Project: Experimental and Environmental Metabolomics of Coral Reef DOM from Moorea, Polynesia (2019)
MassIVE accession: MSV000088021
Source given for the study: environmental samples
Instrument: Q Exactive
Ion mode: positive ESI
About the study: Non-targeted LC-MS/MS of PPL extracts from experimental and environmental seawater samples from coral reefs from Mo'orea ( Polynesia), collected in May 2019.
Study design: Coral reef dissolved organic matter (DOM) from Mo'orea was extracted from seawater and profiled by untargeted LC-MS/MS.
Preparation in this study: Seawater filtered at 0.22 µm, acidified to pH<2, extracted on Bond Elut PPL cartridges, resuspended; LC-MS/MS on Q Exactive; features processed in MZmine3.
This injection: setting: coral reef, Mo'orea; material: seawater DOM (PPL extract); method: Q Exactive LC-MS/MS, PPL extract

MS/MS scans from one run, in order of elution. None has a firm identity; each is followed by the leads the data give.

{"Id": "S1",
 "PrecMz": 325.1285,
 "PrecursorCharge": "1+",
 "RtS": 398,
 "ions": [[89.0599, 999, "C4H9O2+"], [107.0856, 68, "C8H11+"], [119.0858, 60, "C9H11+"], [121.1013, 62, "C9H13+"], [123.0805, 60, "C8H11O+"], [133.0862, 291, "C6H13O3+"], [133.1009, 68, "C10H13+"], [145.1015, 67, "C11H13+"], [149.0234, 89, "C8H5O3+"], [159.1170, 74, "C12H15+"], [177.0911, 61, "C11H13O2+"], [177.1125, 111, "C8H17O4+"], [187.1120, 75, "C13H15O+"], [193.0498, 124, "C10H9O4+"], [201.1277, 70, "C14H17O+"], [229.1230, 67, "C15H17O2+ (loss of CH4O5)"], [233.1534, 60], [247.1333, 90, "C15H19O3+ (loss of CH2O4)"], [261.1490, 99], [289.1439, 78], [307.1548, 127], [325.1275, 102, "C16H21O7+ (precursor)"]]}
-> Likely formula C16H20O7 ([M+H]+, ion C16H21O7+).

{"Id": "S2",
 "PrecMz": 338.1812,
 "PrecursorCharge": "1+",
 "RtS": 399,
 "ions": [[83.0494, 25], [99.0805, 21], [111.0442, 73, "C6H7O2+"], [115.0755, 34], [117.0547, 115, "C5H9O3+"], [129.0547, 24], [143.0704, 20], [155.0704, 302, "C8H11O3+"], [161.0811, 23], [179.0917, 43, "C7H15O5+"], [187.0966, 999, "C9H15O4+"], [303.1234, 20], [303.1594, 42], [321.1333, 23], [321.1697, 47]]}
-> Likely formula C7H12O4 ([2M+NH4]+, ion C14H28NO8+). Another ion of the same compound would help confirm this.

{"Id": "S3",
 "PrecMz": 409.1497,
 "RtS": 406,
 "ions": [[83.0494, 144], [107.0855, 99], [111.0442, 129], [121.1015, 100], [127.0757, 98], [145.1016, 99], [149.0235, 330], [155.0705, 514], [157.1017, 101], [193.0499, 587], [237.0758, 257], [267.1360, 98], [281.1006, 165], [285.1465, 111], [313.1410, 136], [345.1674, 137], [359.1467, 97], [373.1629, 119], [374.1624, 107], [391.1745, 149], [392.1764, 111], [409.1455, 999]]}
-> By mass alone: 157.1017 C12H13+, 155.0705 C8H11O3+, 145.1016 C11H13+, 127.0757 C7H11O2+, 121.1015 C9H13+, 111.0442 C6H7O2+, 107.0855 C8H11+, 83.0494 C5H7O+. No formula scored well. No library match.

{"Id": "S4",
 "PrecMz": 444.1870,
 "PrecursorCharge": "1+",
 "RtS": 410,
 "ions": [[83.0493, 52, "C5H7O+"], [111.0441, 65, "C6H7O2+"], [127.0755, 32], [149.0235, 171, "C8H5O3+"], [155.0705, 357, "C8H11O3+"], [173.0811, 376, "C8H13O4+"], [193.0498, 780, "C10H9O4+"], [237.0759, 404, "C12H13O5+"], [281.1023, 999, "C14H17O6+"], [303.1590, 30], [331.1540, 56, "C19H23O5+"], [349.1271, 34], [349.1648, 40, "C19H25O6+ (loss of CH5NO4)"], [359.1485, 31], [363.1418, 29], [363.1827, 30], [365.1231, 99, "C18H21O8+ (loss of C2H9NO2)"], [367.1780, 29], [377.1624, 43], [381.1518, 28], [391.1747, 40], [409.1485, 801, "C20H25O9+ (loss of H2O + NH3)"]]}
-> Likely formula C20H26O10 ([M+NH4]+, ion C20H30NO10+).

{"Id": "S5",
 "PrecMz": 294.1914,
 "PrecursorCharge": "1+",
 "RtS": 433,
 "ions": [[105.0183, 40, "C3H5O4+"], [111.0442, 114, "C6H7O2+"], [115.0755, 79, "C6H11O2+"], [117.0547, 85, "C5H9O3+"], [117.0911, 115, "C6H13O2+"], [129.0183, 63, "C5H5O4+"], [129.0547, 45, "C6H9O3+"], [133.0496, 85, "C5H9O4+"], [135.1016, 38], [143.0704, 78, "C7H11O3+"], [155.0704, 79, "C8H11O3+"], [157.0497, 999, "C7H9O4+"], [161.0810, 72, "C7H13O4+"], [187.0966, 252], [203.0915, 156]]}
-> Likely formula C13H24O6 ([M+NH4]+, ion C13H28NO6+). This scan alone may not settle the call.

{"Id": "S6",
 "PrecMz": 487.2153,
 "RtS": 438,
 "ions": [[81.0701, 46, "C6H9+"], [85.0651, 20, "C5H9O+"], [87.0443, 62, "C4H7O2+"], [89.0598, 361, "C4H9O2+"], [90.0632, 27], [95.0492, 20, "C6H7O+"], [95.0857, 24, "C7H11+"], [99.0442, 483, "C5H7O2+"], [99.0806, 43, "C6H11O+"], [100.0475, 71], [101.0597, 55, "C5H9O2+"], [103.0755, 21, "C5H11O2+"], [105.0700, 26, "C8H9+"], [107.0856, 27, "C8H11+"], [109.0648, 27, "C7H9O+"], [117.0547, 34, "C5H9O3+"], [123.0806, 24, "C8H11O+"], [133.0860, 204, "C6H13O3+"], [135.0804, 23, "C9H11O+"], [145.1013, 23, "C11H13+"], [177.1130, 51, "C8H17O4+"], [487.2159, 999, "C21H36NaO11+ (precursor)"]]}
-> Likely formula C21H36O11 ([M+Na]+, ion C21H36NaO11+). Another ion of the same compound would help confirm this.

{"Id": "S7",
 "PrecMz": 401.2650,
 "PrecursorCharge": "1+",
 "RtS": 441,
 "ions": [[83.0493, 104, "C5H7O+"], [97.1014, 60, "C7H13+"], [101.0599, 317, "C5H9O2+"], [107.0857, 108, "C8H11+"], [111.0442, 670, "C6H7O2+"], [125.0962, 125, "C8H13O+"], [129.0547, 650, "C6H9O3+"], [135.0805, 88, "C9H11O+"], [147.0654, 330, "C6H11O4+"], [152.1069, 50, "C9H14NO+"], [153.0912, 103, "C9H13O2+"], [165.0910, 38], [170.1178, 999, "C9H16NO2+"], [182.1178, 113, "C10H16NO2+"], [183.1018, 270, "C10H15O3+"], [188.1284, 98, "C9H18NO3+"], [201.1123, 871, "C10H17O4+"], [202.1440, 239, "C10H20NO3+"], [203.1277, 177, "C10H19O4+"], [214.1449, 36], [224.1288, 53, "C12H18NO3+"], [255.1593, 63, "C14H23O4+"]]}
-> Ion formula probably C20H37N2O6+. Class: Carboxylic acids and derivatives.

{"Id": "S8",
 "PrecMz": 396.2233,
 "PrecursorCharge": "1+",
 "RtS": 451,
 "ions": [[83.0494, 86, "C5H7O+"], [87.0442, 270, "C4H7O2+"], [89.0598, 92, "C4H9O2+"], [103.0391, 61, "C4H7O3+"], [103.0755, 117, "C5H11O2+"], [111.0442, 328, "C6H7O2+"], [115.0755, 192, "C6H11O2+"], [117.0911, 410, "C6H13O2+"], [129.0548, 130, "C6H9O3+"], [143.0705, 182, "C7H11O3+"], [155.0705, 451, "C8H11O3+"], [157.0863, 100, "C8H13O3+"], [161.0813, 113, "C7H13O4+"], [175.0968, 389, "C8H15O4+"], [187.0967, 999, "C9H15O4+"], [201.1122, 214, "C10H17O4+"], [237.1335, 267, "C10H21O6+"], [333.1691, 54], [347.1758, 92], [361.1646, 100], [365.1826, 60], [379.1720, 96]]}
-> Ion formula probably C17H34NO9+.

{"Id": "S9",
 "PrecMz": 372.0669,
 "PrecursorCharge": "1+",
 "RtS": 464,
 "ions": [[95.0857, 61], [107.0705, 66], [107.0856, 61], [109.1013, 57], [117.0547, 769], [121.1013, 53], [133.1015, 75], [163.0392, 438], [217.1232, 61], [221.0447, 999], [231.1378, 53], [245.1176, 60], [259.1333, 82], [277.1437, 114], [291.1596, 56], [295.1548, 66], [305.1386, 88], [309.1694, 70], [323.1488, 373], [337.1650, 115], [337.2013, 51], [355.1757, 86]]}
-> By mass alone: 133.1015 C10H13+, 121.1013 C9H13+, 117.0547 C5H9O3+, 109.1013 C8H13+, 107.0856 C8H11+, 107.0705 C4H11O3+, 95.0857 C7H11+. Formula candidates: C16H19ClNO5S+ (65% of fragment height); C15H19NO6PS+ (57% of fragment height). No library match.

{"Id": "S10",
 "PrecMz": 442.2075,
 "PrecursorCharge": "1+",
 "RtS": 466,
 "ions": [[89.0599, 999, "C4H9O2+"], [99.0441, 436, "C5H7O2+"], [111.0441, 523, "C6H7O2+"], [115.0754, 807, "C6H11O2+"], [133.0859, 542, "C6H13O3+"], [143.0704, 431, "C7H11O3+"], [149.0234, 411, "C8H5O3+"], [155.0703, 446, "C8H11O3+"], [187.0967, 790, "C9H15O4+"], [287.1279, 469], [315.1594, 405, "C19H23O4+"], [329.1754, 516, "C20H25O4+"], [347.1503, 495, "C19H23O6+ (loss of C2H9NO3)"], [347.1833, 417], [361.2023, 393], [375.1403, 522], [375.1839, 455], [379.1732, 383], [389.1966, 448], [393.1502, 571], [407.1601, 522], [407.2154, 583]]}
-> Ion formula probably C21H32NO9+.

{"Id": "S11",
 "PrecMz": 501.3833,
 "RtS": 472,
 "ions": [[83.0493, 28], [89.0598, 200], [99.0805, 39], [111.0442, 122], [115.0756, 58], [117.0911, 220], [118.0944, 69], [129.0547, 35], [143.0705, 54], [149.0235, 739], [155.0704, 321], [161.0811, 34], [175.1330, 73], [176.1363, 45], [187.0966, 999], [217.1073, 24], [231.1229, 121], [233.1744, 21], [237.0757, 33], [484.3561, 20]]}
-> By mass alone: 155.0704 C8H11O3+, 143.0705 C7H11O3+, 117.0911 C6H13O2+, 115.0756 C6H11O2+, 111.0442 C6H7O2+, 89.0598 C4H9O2+. Commonly read as 89.0598 (polyethylene glycol unit), though other structures fit. No formula scored well. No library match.

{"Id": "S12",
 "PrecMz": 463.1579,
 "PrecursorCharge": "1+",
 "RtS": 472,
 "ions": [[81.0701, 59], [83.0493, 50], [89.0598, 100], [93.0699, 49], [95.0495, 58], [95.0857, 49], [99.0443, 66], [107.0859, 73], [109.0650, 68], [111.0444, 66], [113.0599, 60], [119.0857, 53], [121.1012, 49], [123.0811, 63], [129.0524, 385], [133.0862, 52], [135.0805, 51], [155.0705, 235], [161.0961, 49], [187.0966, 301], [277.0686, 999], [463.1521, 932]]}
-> By mass alone: 155.0705 C8H11O3+, 135.0805 C9H11O+, 133.0862 C6H13O3+, 123.0811 C8H11O+, 119.0857 C9H11+, 113.0599 C6H9O2+, 111.0444 C6H7O2+, 109.0650 C7H9O+, 107.0859 C8H11+, 99.0443 C5H7O2+, 95.0495 C6H7O+, 89.0598 C4H9O2+, 83.0493 C5H7O+, 81.0701 C6H9+. Formula candidates: C21H28NaO10+ (100% of fragment height). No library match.

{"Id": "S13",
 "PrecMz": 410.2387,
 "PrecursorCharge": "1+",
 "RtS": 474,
 "ions": [[87.0442, 302, "C4H7O2+"], [89.0598, 999, "C4H9O2+"], [103.0391, 521, "C4H7O3+"], [111.0442, 238, "C6H7O2+"], [131.1069, 192, "C7H15O2+"], [145.1225, 756, "C8H17O2+"], [155.0704, 635, "C8H11O3+"], [157.0860, 202, "C8H13O3+"], [163.1330, 217, "C8H19O3+"], [173.0811, 946, "C8H13O4+"], [217.1072, 289, "C10H17O5+"], [265.1649, 491, "C12H25O6+"], [297.1490, 190], [315.1598, 194], [319.1392, 759], [329.1748, 195], [333.1703, 194], [347.1861, 259], [357.1698, 211], [361.1652, 225], [375.1813, 397], [393.1924, 365]]}
-> Ion formula probably C18H36NO9+.

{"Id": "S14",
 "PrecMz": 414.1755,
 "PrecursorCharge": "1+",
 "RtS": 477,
 "ions": [[83.0494, 38], [111.0442, 150, "C6H7O2+"], [115.0755, 94, "C6H11O2+"], [129.0548, 53, "C6H9O3+"], [143.0705, 68, "C7H11O3+"], [149.0236, 166, "C8H5O3+"], [155.0705, 151, "C8H11O3+"], [161.0812, 56, "C7H13O4+"], [163.0391, 38], [187.0967, 392, "C9H15O4+"], [192.1385, 65, "C12H18NO+"], [193.0498, 999, "C10H9O4+"], [207.0654, 53, "C11H11O4+"], [223.1155, 59], [255.0857, 23]]}
-> Likely formula C19H24O9 ([M+NH4]+, ion C19H28NO9+).

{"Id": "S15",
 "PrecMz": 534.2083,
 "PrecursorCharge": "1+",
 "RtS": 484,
 "ions": [[81.0701, 29], [89.0598, 77, "C4H9O2+"], [133.0860, 49, "C6H13O3+"], [149.0237, 73, "C8H5O3+"], [193.0497, 169, "C10H9O4+"], [219.0768, 319, "C11H11N2O3+"], [237.0755, 32], [255.0862, 79, "C12H15O6+"], [281.1023, 999, "C14H17O6+"], [343.1394, 98, "C16H23O8+"], [455.1451, 28], [517.1791, 72]]}
-> Ion formula probably C25H32N3O10+.

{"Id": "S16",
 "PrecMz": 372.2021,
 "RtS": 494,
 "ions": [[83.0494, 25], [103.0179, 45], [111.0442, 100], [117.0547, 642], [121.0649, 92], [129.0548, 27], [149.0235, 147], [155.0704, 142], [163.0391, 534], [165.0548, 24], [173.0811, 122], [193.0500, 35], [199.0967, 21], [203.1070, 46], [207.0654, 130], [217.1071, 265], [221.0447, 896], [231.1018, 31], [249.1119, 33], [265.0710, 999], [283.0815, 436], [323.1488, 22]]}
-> Ion formula probably C18H30NO7+. Much of the strong signal is not assigned to this ion.

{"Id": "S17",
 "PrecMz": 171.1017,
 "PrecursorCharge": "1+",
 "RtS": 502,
 "ions": [[79.0545, 33], [83.0857, 999, "C6H11+ (loss of C3H4O3)"], [93.0700, 104, "C7H9+ (loss of C2H6O3)"], [95.0856, 37], [97.0649, 41, "C6H9O+ (loss of C3H6O2)"], [100.1122, 114], [111.0806, 263, "C7H11O+ (loss of C2H4O2)"], [121.0650, 43, "C8H9O+ (loss of CH6O2)"], [125.0963, 31], [139.0755, 36], [142.1467, 38], [157.0862, 29]]}
-> Likely formula C9H14O3 ([M+H]+, ion C9H15O3+). Class: Lactones.

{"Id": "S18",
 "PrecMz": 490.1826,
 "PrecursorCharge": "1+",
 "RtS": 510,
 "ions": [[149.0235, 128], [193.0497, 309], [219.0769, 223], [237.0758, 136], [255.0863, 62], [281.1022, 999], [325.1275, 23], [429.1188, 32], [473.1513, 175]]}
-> Formula candidates: C23H28N3O9+ (85% of fragment height). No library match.

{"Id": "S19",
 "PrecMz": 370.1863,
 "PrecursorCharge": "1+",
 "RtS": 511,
 "ions": [[87.0442, 999, "C4H7O2+"], [95.0492, 158, "C6H7O+"], [99.0442, 173, "C5H7O2+"], [133.1015, 160, "C10H13+"], [135.0806, 158, "C9H11O+"], [149.0235, 424, "C8H5O3+"], [149.0963, 152, "C10H13O+"], [193.0497, 791, "C10H9O4+"], [243.1746, 209, "C17H23O+"], [253.0710, 550, "C12H13O6+"], [275.1645, 178, "C17H23O3+ (loss of CH5NO4)"], [285.1853, 347], [289.1803, 186], [303.1590, 206], [307.1908, 161], [317.1747, 171], [317.2116, 281], [321.1331, 150, "C17H21O6+ (loss of CH7NO)"], [321.1699, 192], [335.1852, 290], [335.2222, 206], [353.1963, 200]]}
-> Likely formula C18H24O7 ([M+NH4]+, ion C18H28NO7+).

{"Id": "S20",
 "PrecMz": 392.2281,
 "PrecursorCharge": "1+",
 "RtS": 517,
 "ions": [[83.0494, 148, "C5H7O+"], [109.0648, 102, "C7H9O+"], [111.0441, 434, "C6H7O2+"], [112.0474, 135], [115.0753, 242, "C6H11O2+"], [129.0548, 201, "C6H9O3+"], [143.0706, 218, "C7H11O3+"], [149.0235, 491, "C8H5O3+"], [150.0269, 256], [155.0704, 410, "C8H11O3+"], [156.0739, 292], [161.0812, 160, "C7H13O4+"], [187.0967, 999, "C9H15O4+"], [188.1000, 766], [215.1283, 102, "C11H19O4+"], [297.1490, 143], [311.2004, 105], [315.1611, 107], [329.1749, 110], [357.1696, 222], [357.2087, 160], [375.1789, 277]]}
-> Likely formula C18H30O8 ([M+NH4]+, ion C18H34NO8+). This scan alone may not settle the call.

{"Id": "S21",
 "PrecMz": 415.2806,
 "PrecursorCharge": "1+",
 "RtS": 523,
 "ions": [[97.1013, 75, "C7H13+"], [107.0856, 75, "C8H11+"], [125.0962, 151, "C8H13O+"], [135.0805, 87, "C9H11O+"], [142.1228, 26], [152.1071, 51, "C9H14NO+"], [153.0912, 98, "C9H13O2+"], [170.1177, 999, "C9H16NO2+"], [182.1178, 88, "C10H16NO2+"], [185.1175, 30], [202.1439, 513, "C10H20NO3+"], [203.1279, 257, "C10H19O4+"], [214.1441, 34]]}
-> Ion formula probably C21H39N2O6+.
Possible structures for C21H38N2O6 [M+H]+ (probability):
  COC(=O)CCCCCCCC(=O)NCNC(=O)CCCCCCCC(=O)OC (in silico) (0.12)
  something else (0.88)

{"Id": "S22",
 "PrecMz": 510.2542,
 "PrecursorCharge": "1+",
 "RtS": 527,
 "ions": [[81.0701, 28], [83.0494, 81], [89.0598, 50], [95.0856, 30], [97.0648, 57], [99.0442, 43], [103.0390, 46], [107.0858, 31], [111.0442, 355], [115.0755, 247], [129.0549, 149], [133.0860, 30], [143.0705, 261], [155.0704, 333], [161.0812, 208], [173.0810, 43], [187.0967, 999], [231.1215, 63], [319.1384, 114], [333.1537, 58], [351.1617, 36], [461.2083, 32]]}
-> Formula candidates: C22H40NO12+ (91% of fragment height). The first would be C22H36O12 as [M+NH4]+. Assuming C22H40NO12+: fragment formulas: 333.1537 C15H25O8+, 319.1384 C14H23O8+, 187.0967 C9H15O4+, 173.0810 C8H13O4+, 161.0812 C7H13O4+, 155.0704 C8H11O3+, 143.0705 C7H11O3+, 129.0549 C6H9O3+, 115.0755 C6H11O2+, 111.0442 C6H7O2+, 103.0390 C4H7O3+, 99.0442 C5H7O2+, 97.0648 C6H9O+, 89.0598 C4H9O2+, 83.0494 C5H7O+. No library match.
